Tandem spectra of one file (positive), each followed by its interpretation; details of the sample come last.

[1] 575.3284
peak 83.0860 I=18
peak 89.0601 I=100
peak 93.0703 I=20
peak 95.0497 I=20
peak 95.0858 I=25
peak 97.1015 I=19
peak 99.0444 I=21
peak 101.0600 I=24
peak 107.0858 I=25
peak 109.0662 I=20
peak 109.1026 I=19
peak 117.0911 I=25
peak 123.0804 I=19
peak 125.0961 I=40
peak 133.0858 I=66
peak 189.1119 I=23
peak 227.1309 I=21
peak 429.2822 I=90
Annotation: Formula candidates: C26H47N4O10+ 0.09. By mass alone: 117.0911 C6H13O2+, 107.0858 C8H11+, 101.0600 C5H9O2+, 99.0444 C5H7O2+, 97.1015 C7H13+, 95.0858 C7H11+, 95.0497 C6H7O+, 93.0703 C7H9+, 89.0601 C4H9O2+, 83.0860 C6H11+. Commonly read as 89.0601 (polyethylene glycol unit), though other structures fit. RT = 264 s

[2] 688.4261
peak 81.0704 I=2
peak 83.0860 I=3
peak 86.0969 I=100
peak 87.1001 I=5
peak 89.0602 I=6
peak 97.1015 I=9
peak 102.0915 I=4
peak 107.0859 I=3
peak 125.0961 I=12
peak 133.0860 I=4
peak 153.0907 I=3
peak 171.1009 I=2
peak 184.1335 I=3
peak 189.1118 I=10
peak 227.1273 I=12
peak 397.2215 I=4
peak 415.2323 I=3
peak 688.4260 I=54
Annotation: Formula candidates: C35H62NO12+ 0.55. Assuming C35H62NO12+: fragments: 227.1273 C12H19O4+, 189.1118 C9H17O4+, 125.0961 C8H13O+, 97.1015 C7H13+, 89.0602 C4H9O2+. RT = 267 s

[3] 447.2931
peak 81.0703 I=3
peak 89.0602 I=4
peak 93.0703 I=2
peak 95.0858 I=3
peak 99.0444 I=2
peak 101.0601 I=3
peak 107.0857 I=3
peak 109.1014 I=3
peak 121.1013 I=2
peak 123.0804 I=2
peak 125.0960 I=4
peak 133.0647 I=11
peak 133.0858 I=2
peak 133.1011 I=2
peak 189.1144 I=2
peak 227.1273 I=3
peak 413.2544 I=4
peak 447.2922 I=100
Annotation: Formula candidates: C23H43O8+ 0.19. By mass alone: 121.1013 C9H13+, 109.1014 C8H13+, 107.0857 C8H11+, 101.0601 C5H9O2+, 99.0444 C5H7O2+, 95.0858 C7H11+, 93.0703 C7H9+, 89.0602 C4H9O2+, 81.0703 C6H9+. Commonly read as 89.0602 (polyethylene glycol unit), though other structures fit. RT = 270 s

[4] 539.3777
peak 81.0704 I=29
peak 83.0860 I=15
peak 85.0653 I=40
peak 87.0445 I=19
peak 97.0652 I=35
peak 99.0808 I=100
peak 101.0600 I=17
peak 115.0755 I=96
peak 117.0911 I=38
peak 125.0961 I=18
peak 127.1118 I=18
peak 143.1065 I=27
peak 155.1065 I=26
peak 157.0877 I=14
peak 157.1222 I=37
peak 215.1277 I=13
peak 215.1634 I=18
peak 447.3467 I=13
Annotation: Formula candidates: C27H55O10+ 0.80. Top candidate: [M+H]+ of C27H54O10. Assuming C27H55O10+: fragments: 215.1634 C12H23O3+, 215.1277 C11H19O4+, 157.1222 C9H17O2+, 155.1065 C9H15O2+, 143.1065 C8H15O2+, 127.1118 C8H15O+, 125.0961 C8H13O+, 117.0911 C6H13O2+, 115.0755 C6H11O2+, 101.0600 C5H9O2+, 99.0808 C6H11O+, 97.0652 C6H9O+, 87.0445 C4H7O2+, 85.0653 C5H9O+, 83.0860 C6H11+, 81.0704 C6H9+. RT = 270 s

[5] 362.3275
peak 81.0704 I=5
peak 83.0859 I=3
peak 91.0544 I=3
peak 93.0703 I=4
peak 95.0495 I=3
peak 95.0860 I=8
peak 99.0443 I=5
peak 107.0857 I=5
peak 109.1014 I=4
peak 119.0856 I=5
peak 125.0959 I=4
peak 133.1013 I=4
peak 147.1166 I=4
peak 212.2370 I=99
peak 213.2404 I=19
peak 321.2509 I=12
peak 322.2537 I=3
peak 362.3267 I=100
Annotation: Formula candidates: C20H44NO4+ 0.30. By mass alone: 119.0856 C9H11+, 95.0860 C7H11+, 81.0704 C6H9+. RT = 280 s

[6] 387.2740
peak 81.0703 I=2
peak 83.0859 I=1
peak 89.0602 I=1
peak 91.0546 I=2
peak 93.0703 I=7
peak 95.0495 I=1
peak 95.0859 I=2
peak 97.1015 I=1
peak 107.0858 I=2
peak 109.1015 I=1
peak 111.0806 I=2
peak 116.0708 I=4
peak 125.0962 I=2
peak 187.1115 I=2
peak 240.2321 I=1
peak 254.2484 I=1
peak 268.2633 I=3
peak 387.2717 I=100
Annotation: Formula candidates: C22H35N4O2+ 0.10. By mass alone: 116.0708 C5H10NO2+, 111.0806 C7H11O+, 109.1015 C8H13+, 107.0858 C8H11+, 97.1015 C7H13+, 95.0859 C7H11+, 95.0495 C6H7O+, 93.0703 C7H9+, 91.0546 C7H7+, 89.0602 C4H9O2+, 83.0859 C6H11+, 81.0703 C6H9+. Commonly read as 91.0546 (benzyl or tropylium), though other structures fit. RT = 293 s

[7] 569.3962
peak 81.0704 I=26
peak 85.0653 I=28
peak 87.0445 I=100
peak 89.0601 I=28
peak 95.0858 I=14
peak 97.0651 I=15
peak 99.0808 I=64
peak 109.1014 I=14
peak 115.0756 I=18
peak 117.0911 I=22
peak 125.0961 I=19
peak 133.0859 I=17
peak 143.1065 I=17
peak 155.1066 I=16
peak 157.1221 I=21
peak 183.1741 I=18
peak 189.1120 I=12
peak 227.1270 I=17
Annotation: By mass alone: 117.0911 C6H13O2+, 115.0756 C6H11O2+, 109.1014 C8H13+, 99.0808 C6H11O+, 97.0651 C6H9O+, 95.0858 C7H11+, 89.0601 C4H9O2+, 87.0445 C4H7O2+, 85.0653 C5H9O+, 81.0704 C6H9+. Commonly read as 89.0601 (polyethylene glycol unit), though other structures fit. RT = 296 s

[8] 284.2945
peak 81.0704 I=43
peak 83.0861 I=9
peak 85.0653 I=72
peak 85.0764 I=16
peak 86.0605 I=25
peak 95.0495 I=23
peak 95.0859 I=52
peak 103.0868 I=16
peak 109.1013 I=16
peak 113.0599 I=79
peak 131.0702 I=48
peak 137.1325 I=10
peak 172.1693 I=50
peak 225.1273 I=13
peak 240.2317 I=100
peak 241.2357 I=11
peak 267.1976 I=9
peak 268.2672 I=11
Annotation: By mass alone: 86.0605 C4H8NO+, 85.0653 C5H9O+, 83.0861 C6H11+, 81.0704 C6H9+. RT = 302 s

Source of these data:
Source given for the study: environmental samples
Instrument: Q Exactive
Run details: material: surface swab; extract: 50% ethanol swab; setting: roommates apartment
Dataset: MS Human Habitat Group 4
Repository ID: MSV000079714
